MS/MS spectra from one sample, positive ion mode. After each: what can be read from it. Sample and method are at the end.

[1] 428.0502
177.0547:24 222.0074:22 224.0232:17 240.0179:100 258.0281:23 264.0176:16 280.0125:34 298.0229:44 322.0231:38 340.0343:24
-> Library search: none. Tentative formulas, best first: C13H18NO13S+ 0.11. It comes off at 1.7 min.

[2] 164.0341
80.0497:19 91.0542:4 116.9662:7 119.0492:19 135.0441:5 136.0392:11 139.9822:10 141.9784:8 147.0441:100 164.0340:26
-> Tentative composition C8H6NO3+. Much of the strong signal is not assigned to this ion. It comes off at 1.8 min.

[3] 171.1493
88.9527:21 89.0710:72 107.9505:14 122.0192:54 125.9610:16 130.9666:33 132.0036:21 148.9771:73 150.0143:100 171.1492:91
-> Tentative composition C9H19N2O+. The call may need more than this one scan. Much of the strong signal is not assigned to this ion. It comes off at 1.7 min.

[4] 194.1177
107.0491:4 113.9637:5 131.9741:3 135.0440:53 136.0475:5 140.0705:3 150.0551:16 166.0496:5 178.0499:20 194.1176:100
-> Ion C11H16NO2+, likely [M+H]+ of C11H15NO2; structure open. Confidence 0.73. It comes off at 1.7 min.
Peak formulas, by exact mass: 194.1176 C11H16NO2+ (precursor); 150.0551 C8H8NO2+; 140.0705 C7H10NO2+; 135.0440 C8H7O2+; 107.0491 C7H7O+

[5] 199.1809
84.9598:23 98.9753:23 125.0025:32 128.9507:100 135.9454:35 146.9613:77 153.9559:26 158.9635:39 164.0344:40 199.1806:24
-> Tentative composition C11H23N2O+. The call may need more than this one scan. Much of the strong signal is not assigned to this ion. It comes off at 1.7 min.

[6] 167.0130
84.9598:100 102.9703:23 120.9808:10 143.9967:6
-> Likely inorganic or metal-containing ion. Confidence 0.80. It comes off at 1.8 min.

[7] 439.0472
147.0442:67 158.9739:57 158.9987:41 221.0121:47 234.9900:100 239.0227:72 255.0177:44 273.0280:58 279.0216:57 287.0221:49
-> Likely metal adduct ion. Confidence 0.64. It comes off at 1.7 min.

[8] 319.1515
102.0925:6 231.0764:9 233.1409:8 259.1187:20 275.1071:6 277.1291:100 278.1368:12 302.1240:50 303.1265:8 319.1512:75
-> Tentative composition C14H19N6O3+. Confidence 0.77. It comes off at 1.7 min.
Peak formulas, by exact mass: 319.1512 C14H19N6O3+ (precursor); 302.1240 C14H16N5O3+; 278.1368 C13H18N4O3+•; 277.1291 C13H17N4O3+; 259.1187 C13H15N4O2+; 233.1409 C12H17N4O+; 231.0764 C12H11N2O3+; 102.0925 C5H12NO+

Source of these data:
Organism or sample type: Zea mays
Mass spectrometer: Q-Exactive
Preparation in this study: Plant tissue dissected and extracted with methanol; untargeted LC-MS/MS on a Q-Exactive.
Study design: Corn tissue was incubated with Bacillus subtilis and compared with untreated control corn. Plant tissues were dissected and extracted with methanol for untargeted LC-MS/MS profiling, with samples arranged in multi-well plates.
Run details: material: corn plant tissue; extract: methanol; treatment: untreated control
Data set: Corn-Bacillus Interaction V
